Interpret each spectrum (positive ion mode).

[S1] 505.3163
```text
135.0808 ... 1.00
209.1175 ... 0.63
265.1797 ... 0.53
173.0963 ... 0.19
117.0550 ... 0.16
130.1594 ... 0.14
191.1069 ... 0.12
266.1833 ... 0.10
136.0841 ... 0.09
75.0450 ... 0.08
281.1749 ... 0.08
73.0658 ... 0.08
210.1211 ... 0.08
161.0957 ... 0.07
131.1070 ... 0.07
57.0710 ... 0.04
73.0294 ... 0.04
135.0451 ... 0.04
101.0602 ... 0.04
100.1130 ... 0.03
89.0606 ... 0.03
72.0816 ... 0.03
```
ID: Small ions: 135.0808 C9H11O+, 130.1594 C8H20N+, 117.0550 C5H9O3+, 75.0450 C3H7O2+, 73.0658 C4H9O+. No formula scored well. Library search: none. tR 12.5 min.

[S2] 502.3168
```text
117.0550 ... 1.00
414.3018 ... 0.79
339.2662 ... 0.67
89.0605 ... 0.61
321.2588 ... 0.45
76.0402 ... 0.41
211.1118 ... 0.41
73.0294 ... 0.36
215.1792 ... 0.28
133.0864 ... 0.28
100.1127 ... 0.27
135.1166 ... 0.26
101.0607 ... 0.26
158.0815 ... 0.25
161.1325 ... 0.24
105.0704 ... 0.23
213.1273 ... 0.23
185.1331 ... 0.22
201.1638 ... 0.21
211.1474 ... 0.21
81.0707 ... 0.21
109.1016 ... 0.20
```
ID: Best ion formula, uncertain: C29H44NO6+. Another ion of the same compound would help confirm this. Estimated probability 0.66. tR 12.4 min.

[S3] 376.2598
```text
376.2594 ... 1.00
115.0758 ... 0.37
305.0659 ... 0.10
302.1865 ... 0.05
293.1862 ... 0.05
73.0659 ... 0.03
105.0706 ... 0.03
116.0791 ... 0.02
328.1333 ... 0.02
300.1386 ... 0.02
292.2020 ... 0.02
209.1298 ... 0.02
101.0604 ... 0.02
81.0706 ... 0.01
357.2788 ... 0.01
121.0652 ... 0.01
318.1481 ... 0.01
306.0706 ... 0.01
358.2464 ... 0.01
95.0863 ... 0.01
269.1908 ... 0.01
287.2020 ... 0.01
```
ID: Ion C21H34N3O3+, likely [M+H]+ of C21H33N3O3; structure open. A better scan would help confirm this. Estimated probability 0.77. tR 12.4 min.
Possible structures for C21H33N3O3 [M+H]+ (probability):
  CC(C)(C)C(=O)Nc1cc(NC(=O)C(C)(C)C)cc(NC(=O)C(C)(C)C)c1: 0.31
  other: 0.69

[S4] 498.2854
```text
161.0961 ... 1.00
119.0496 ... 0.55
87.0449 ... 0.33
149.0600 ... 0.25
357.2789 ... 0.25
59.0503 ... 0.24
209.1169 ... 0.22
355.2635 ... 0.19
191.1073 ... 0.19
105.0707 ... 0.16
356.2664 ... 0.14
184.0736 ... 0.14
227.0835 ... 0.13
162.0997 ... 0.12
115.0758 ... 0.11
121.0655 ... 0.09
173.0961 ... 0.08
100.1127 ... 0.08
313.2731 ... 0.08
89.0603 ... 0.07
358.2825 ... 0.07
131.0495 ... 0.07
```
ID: Small ions: 121.0655 C8H9O+, 115.0758 C6H11O2+, 105.0707 C8H9+, 100.1127 C6H14N+, 87.0449 C4H7O2+. No formula scored well. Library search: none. tR 12.4 min.

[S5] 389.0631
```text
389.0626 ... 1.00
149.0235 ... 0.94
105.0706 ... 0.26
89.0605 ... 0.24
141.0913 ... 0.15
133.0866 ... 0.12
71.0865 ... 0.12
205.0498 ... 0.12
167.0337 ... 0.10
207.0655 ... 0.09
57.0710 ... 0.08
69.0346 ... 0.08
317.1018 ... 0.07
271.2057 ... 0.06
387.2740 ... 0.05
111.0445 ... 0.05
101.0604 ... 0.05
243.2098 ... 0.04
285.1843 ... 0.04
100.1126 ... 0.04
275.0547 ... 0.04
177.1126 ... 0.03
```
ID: Ion C17H18KO8+, likely [M+K]+ of C17H18O8; structure open. A better scan would help confirm this. Estimated probability 0.76. tR 12.5 min.

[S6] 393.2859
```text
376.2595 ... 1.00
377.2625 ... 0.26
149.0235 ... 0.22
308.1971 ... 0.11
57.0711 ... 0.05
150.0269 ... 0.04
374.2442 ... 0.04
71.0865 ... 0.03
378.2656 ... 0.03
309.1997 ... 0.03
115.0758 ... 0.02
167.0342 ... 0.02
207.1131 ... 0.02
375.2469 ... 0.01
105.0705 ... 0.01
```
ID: Precursor loses NH3 to 376.2595. Best ion formula, uncertain: C21H37N4O3+. Estimated probability 0.64. tR 12.7 min.
Possible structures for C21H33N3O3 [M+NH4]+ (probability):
  CC(C)(C)C(=O)Nc1cc(NC(=O)C(C)(C)C)cc(NC(=O)C(C)(C)C)c1: 0.25
  other: 0.75

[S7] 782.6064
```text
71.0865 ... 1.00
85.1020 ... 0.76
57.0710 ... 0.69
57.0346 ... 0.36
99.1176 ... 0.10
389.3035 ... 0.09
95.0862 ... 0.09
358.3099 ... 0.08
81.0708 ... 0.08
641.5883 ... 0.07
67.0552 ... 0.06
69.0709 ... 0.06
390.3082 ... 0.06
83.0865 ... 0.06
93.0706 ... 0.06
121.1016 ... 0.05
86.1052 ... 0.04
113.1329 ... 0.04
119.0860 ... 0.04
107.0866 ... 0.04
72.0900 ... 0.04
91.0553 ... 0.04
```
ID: Best ion formula, uncertain: C45H85NO7P+. Estimated probability 0.78. tR 12.5 min.

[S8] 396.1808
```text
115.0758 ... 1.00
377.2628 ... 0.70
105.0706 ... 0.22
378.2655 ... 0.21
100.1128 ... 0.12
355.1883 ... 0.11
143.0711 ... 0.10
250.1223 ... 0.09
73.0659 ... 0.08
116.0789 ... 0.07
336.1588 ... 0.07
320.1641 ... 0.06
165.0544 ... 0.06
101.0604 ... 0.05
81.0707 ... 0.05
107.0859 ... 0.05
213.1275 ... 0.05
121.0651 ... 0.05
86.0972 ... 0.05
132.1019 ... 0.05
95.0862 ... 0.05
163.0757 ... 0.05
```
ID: Best ion formula, uncertain: C23H26NO5+. A better scan would help confirm this. Estimated probability 0.81. tR 12.4 min.

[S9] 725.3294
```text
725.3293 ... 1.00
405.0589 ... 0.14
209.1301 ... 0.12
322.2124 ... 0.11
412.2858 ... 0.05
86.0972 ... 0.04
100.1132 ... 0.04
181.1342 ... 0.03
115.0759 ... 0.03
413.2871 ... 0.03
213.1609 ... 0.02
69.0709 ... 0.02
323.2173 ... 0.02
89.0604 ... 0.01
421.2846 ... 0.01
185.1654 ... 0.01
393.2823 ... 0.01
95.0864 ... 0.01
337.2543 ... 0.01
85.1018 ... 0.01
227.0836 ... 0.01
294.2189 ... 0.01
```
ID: Small ions: 115.0759 C6H11O2+, 100.1132 C6H14N+, 95.0864 C7H11+, 89.0604 C4H9O2+, 86.0972 C5H12N+. No formula scored well. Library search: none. tR 12.6 min.

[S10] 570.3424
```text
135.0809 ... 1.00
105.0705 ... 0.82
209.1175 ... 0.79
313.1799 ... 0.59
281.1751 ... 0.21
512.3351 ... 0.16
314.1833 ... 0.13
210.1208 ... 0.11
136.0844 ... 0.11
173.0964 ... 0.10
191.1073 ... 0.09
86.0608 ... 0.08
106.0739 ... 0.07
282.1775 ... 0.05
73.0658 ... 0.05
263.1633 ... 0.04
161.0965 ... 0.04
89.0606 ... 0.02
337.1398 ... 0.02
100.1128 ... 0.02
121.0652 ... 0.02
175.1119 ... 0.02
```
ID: Small ions: 135.0809 C9H11O+, 105.0705 C8H9+, 86.0608 C4H8NO+. No formula scored well. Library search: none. tR 12.6 min.

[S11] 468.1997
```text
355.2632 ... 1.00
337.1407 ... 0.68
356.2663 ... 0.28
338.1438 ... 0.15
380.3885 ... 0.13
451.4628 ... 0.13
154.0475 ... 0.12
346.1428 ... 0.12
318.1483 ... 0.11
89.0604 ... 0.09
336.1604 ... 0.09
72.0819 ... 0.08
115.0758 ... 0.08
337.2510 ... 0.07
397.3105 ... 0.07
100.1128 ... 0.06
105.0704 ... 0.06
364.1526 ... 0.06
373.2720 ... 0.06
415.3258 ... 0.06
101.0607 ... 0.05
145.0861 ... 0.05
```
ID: Best ion formula, uncertain: C24H31NNaO7+. A better scan would help confirm this. Some main peaks are unassigned, so the spectrum may be mixed. tR 12.5 min.

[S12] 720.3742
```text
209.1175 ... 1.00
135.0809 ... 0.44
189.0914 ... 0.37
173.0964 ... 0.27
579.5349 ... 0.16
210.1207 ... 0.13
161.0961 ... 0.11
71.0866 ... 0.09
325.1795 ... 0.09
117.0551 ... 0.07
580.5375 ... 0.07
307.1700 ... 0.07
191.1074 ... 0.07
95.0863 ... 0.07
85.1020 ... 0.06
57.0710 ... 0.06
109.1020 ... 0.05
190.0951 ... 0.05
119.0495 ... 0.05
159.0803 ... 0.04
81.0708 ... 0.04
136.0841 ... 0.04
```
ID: Ion C41H54NO10+, likely [M+NH4]+ of C41H50O10; structure open. Likely class: Benzene and substituted derivatives. Estimated probability 0.89. tR 12.6 min.
Possible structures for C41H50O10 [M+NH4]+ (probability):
  CC(=O)OCC(O)COc1ccc(C(C)(C)c2ccc(OCC(O)COc3ccc(C(C)(C)c4ccc(OCC(O)CO)cc4)cc3)cc2)cc1 (in silico): 0.13
  other: 0.87

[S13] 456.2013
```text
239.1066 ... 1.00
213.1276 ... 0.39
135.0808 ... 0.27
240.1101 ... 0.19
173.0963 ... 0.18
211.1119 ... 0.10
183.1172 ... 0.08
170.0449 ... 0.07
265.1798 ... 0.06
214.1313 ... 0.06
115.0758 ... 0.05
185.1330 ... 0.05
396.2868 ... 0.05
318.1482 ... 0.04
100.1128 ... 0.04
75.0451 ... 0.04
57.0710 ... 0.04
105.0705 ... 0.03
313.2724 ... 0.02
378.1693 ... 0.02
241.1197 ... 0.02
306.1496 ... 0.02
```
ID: Best ion formula, uncertain: C25H30NO7+. Estimated probability 0.53. tR 12.7 min.

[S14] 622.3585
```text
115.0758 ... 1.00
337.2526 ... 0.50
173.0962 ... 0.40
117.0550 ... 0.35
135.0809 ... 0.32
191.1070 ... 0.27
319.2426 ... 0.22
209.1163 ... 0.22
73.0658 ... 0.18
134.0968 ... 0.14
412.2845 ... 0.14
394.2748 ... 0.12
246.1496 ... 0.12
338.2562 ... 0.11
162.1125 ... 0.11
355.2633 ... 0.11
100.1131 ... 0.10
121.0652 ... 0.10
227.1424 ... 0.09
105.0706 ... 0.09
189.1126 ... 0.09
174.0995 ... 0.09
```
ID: Small ions: 135.0809 C9H11O+, 134.0968 C9H12N+, 117.0550 C5H9O3+, 115.0758 C6H11O2+, 100.1131 C6H14N+. Tentative formulas, best first: C33H52NO10+ (87% of fragment height). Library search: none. tR 12.7 min.

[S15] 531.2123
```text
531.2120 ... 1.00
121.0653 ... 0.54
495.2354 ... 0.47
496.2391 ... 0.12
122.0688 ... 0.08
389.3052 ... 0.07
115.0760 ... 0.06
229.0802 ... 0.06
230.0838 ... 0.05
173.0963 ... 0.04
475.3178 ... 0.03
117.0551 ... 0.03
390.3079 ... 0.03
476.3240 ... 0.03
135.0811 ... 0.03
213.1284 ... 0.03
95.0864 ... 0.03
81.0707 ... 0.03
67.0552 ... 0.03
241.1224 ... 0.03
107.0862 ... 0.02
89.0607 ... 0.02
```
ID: Ion C27H37ClNaO7+, likely [M+Na]+ of C27H37ClO7; structure open. Another ion of the same compound would help confirm this. Estimated probability 0.77. tR 12.4 min.

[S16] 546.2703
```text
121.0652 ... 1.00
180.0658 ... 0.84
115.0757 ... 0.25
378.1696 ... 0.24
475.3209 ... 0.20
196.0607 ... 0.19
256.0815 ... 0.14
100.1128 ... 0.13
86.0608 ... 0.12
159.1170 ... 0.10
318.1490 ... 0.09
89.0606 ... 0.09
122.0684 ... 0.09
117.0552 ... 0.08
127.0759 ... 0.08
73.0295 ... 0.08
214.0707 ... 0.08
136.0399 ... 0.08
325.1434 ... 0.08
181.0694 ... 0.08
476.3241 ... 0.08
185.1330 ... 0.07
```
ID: Ion C29H40NO9+, likely [M+H]+ of C29H39NO9; structure open. A better scan would help confirm this. Estimated probability 0.70. tR 12.5 min.

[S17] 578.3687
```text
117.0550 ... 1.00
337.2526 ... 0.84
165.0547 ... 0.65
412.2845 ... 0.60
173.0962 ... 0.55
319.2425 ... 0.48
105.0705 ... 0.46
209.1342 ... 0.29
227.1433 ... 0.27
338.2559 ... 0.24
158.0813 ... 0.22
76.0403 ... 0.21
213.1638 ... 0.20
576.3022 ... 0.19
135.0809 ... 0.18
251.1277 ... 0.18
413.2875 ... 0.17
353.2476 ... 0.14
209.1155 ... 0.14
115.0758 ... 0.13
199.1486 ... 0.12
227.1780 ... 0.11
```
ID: Best ion formula, uncertain: C32H52NO8+. Estimated probability 0.70. tR 12.5 min.

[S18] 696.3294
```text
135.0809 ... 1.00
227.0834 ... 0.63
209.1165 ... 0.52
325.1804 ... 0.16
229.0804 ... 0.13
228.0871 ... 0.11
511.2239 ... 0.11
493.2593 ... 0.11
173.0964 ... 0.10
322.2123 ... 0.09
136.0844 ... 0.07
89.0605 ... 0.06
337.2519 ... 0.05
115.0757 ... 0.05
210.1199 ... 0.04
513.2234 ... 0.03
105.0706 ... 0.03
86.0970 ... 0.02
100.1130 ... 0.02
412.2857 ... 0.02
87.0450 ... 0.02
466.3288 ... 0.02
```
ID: Ion C39H51ClNO8+, likely [M+NH4]+ of C39H47ClO8; structure open. Likely class: Benzene and substituted derivatives. Estimated probability 0.90. tR 12.6 min.
Possible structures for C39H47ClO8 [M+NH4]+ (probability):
  CC(C)(c1ccc(OCC(O)CO)cc1)c1ccc(OCC(O)COc2ccc(C(C)(C)c3ccc(OCC(O)CCl)cc3)cc2)cc1 (in silico): 0.21
  other: 0.79

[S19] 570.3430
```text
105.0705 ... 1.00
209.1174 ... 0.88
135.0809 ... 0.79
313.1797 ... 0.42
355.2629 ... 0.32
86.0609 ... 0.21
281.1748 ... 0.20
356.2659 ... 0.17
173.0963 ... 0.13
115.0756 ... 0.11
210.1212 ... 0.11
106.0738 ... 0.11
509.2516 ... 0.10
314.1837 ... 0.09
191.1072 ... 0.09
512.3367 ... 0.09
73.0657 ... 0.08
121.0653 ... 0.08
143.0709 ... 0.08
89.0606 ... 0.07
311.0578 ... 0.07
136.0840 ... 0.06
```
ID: Small ions: 135.0809 C9H11O+, 115.0756 C6H11O2+, 105.0705 C8H9+, 86.0609 C4H8NO+, 73.0657 C4H9O+. No formula scored well. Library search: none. tR 12.4 min.

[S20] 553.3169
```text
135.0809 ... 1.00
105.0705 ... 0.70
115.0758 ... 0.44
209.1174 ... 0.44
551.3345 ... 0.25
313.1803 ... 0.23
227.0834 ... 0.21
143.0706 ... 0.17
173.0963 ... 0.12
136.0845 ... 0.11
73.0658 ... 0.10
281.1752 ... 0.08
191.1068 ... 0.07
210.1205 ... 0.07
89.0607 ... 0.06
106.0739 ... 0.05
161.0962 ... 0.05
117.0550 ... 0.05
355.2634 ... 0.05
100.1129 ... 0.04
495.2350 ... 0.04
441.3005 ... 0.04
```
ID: Small ions: 143.0706 C7H11O3+, 135.0809 C9H11O+, 115.0758 C6H11O2+, 105.0705 C8H9+, 73.0658 C4H9O+. No formula scored well. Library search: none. tR 12.4 min.

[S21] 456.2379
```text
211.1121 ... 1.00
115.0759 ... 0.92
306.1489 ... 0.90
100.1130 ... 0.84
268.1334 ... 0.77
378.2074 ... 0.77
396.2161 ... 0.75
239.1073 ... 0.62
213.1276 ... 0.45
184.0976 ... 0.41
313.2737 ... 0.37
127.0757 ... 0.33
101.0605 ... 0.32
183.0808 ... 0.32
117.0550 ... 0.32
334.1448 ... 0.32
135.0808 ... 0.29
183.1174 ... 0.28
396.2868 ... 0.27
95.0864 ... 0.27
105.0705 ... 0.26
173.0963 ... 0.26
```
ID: Best ion formula, uncertain: C26H34NO6+. Estimated probability 0.59. tR 12.6 min.
Possible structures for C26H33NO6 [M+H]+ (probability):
  Erythroskyrin, CC1CC2OC(C=CC=CC=CC=CC=CC(O)=C3C(=O)C(C(C)C)N(C)C3=O)C(O)C2O1: 0.18
  other: 0.82

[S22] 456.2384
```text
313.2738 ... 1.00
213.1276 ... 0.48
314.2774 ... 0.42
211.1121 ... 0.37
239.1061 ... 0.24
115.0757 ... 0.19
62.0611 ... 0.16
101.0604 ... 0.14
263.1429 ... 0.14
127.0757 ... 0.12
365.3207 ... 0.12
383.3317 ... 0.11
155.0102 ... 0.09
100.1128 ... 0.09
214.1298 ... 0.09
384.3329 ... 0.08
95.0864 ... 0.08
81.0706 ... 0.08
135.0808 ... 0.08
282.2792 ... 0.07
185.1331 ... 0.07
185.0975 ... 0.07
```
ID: Best ion formula, uncertain: C26H34NO6+. A better scan would help confirm this. tR 12.4 min.

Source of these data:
Source: Fusarium fujikuroi
Instrument: Q Exactive
Study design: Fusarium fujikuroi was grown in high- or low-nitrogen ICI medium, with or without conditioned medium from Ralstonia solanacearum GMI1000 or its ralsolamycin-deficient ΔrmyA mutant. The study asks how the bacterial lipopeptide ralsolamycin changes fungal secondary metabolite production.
Material: culture extract
Treatment: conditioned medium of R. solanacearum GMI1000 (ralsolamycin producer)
Medium: low-nitrogen ICI medium (6 mM NH4NO3)
Data set: Fusarium
